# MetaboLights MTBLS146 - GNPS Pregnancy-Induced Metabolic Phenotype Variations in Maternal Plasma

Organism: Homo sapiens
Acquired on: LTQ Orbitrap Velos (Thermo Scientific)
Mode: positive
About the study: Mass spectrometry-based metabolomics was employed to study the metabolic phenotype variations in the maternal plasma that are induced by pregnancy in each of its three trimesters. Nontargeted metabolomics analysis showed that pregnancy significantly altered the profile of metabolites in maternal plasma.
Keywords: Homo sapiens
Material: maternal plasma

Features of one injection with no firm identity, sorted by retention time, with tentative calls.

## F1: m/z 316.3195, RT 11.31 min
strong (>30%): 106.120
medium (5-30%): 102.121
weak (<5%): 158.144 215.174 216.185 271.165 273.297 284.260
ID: Ion formula probably C19H42NO2+. This scan alone may not settle the call. Much of the strong signal is not assigned to this ion.

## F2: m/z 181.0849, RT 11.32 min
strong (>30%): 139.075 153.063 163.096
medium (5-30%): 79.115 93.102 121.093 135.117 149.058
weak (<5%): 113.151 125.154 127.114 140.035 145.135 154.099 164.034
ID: Ion formula probably C10H13O3+. This scan alone may not settle the call. Much of the strong signal is not assigned to this ion.

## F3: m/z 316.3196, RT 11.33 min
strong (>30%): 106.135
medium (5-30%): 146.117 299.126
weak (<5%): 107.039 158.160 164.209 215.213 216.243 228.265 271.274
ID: Ion formula probably C19H42NO2+. This scan alone may not settle the call. Much of the strong signal is not assigned to this ion.

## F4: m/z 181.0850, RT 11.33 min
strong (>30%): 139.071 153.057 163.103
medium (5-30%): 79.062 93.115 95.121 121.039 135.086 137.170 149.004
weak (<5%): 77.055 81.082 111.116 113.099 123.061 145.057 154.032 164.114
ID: Ion formula probably C10H13O3+. This scan alone may not settle the call. Much of the strong signal is not assigned to this ion.

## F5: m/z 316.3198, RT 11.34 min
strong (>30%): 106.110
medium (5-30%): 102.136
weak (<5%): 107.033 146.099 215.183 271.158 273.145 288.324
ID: Ion formula probably C19H42NO2+. This scan alone may not settle the call. Much of the strong signal is not assigned to this ion.

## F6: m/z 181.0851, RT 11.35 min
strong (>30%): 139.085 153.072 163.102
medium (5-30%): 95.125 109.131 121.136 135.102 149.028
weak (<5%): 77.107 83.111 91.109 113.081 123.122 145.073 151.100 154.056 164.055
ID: Ion formula probably C10H13O3+. This scan alone may not settle the call. Much of the strong signal is not assigned to this ion.

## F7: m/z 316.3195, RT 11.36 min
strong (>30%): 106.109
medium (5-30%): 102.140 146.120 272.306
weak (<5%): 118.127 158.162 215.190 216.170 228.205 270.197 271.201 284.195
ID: Ion formula probably C19H42NO2+. This scan alone may not settle the call. Much of the strong signal is not assigned to this ion.

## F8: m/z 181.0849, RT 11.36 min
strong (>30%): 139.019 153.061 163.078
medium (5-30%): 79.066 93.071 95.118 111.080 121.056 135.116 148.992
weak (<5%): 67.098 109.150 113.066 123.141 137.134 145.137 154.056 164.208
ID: Ion formula probably C10H13O3+. This scan alone may not settle the call. Much of the strong signal is not assigned to this ion.

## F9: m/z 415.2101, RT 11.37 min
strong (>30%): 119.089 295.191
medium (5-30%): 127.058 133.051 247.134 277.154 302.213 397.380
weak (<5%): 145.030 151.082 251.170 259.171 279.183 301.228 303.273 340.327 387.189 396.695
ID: Ion formula probably C24H31O6+. This scan alone may not settle the call. Much of the strong signal is not assigned to this ion.

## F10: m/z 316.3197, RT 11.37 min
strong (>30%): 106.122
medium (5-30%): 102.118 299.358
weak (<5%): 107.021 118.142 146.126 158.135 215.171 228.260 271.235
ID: Ion formula probably C19H42NO2+. This scan alone may not settle the call. Much of the strong signal is not assigned to this ion.

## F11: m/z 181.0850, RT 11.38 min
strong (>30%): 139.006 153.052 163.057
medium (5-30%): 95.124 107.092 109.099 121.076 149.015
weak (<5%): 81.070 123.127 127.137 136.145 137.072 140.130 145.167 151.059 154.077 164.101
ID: Ion formula probably C10H13O3+. This scan alone may not settle the call. Much of the strong signal is not assigned to this ion.

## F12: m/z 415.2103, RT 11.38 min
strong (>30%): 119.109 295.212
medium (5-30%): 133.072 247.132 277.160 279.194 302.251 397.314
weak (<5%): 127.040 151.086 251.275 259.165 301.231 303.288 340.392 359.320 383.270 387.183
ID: Ion formula probably C24H31O6+. This scan alone may not settle the call. Much of the strong signal is not assigned to this ion.

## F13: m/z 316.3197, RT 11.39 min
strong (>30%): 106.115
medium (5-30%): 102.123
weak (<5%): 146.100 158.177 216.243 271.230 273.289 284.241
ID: Ion formula probably C19H42NO2+. This scan alone may not settle the call. Much of the strong signal is not assigned to this ion.

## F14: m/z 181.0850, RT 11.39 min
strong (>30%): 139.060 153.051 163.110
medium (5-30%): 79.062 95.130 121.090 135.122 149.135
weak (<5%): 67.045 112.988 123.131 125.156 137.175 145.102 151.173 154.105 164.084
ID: Ion formula probably C10H13O3+. This scan alone may not settle the call. Much of the strong signal is not assigned to this ion.

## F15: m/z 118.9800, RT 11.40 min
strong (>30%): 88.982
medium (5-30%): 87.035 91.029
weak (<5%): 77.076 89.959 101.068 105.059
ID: Reads as inorganic or metal-containing ion. This scan alone may not settle the call.

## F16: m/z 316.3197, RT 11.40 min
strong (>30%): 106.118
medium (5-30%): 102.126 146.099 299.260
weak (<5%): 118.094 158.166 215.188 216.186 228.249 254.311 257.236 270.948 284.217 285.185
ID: Ion formula probably C19H42NO2+. This scan alone may not settle the call. Much of the strong signal is not assigned to this ion.

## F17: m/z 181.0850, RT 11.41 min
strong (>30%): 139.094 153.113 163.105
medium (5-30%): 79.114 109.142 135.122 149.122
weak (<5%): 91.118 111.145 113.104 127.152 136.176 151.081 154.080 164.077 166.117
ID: Ion formula probably C10H13O3+. This scan alone may not settle the call. Much of the strong signal is not assigned to this ion.

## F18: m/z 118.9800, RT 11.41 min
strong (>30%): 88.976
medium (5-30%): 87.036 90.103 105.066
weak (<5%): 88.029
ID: Reads as inorganic or metal-containing ion. This scan alone may not settle the call.

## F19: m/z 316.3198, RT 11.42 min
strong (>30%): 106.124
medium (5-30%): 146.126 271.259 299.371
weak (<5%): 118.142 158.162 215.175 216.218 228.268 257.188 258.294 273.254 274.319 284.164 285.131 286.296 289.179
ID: Ion formula probably C19H42NO2+. This scan alone may not settle the call. Much of the strong signal is not assigned to this ion.

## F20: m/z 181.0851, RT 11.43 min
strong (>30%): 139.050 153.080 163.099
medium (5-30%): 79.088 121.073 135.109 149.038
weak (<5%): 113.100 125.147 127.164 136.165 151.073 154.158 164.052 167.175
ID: Ion formula probably C10H13O3+. This scan alone may not settle the call. Much of the strong signal is not assigned to this ion.

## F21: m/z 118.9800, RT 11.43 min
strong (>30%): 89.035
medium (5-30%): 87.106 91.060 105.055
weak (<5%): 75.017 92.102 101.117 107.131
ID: Reads as inorganic or metal-containing ion. This scan alone may not settle the call.

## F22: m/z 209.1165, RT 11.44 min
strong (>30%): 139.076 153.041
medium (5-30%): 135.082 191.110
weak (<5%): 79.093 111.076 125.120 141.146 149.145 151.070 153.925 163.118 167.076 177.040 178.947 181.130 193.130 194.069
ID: Composition C12H17O3+; not identified further. This scan alone may not settle the call. Much of the strong signal is not assigned to this ion.

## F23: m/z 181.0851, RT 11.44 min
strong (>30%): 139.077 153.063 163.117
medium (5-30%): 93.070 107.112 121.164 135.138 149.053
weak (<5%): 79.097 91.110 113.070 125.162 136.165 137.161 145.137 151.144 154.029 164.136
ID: Ion formula probably C10H13O3+. This scan alone may not settle the call. Much of the strong signal is not assigned to this ion.

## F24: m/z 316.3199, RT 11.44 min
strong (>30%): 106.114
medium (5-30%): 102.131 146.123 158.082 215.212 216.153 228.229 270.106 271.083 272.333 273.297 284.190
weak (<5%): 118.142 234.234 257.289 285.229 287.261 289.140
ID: Ion formula probably C19H42NO2+. This scan alone may not settle the call. Much of the strong signal is not assigned to this ion.

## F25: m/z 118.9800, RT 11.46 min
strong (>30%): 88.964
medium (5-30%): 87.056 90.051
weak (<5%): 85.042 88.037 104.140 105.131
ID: Reads as inorganic or metal-containing ion. This scan alone may not settle the call.
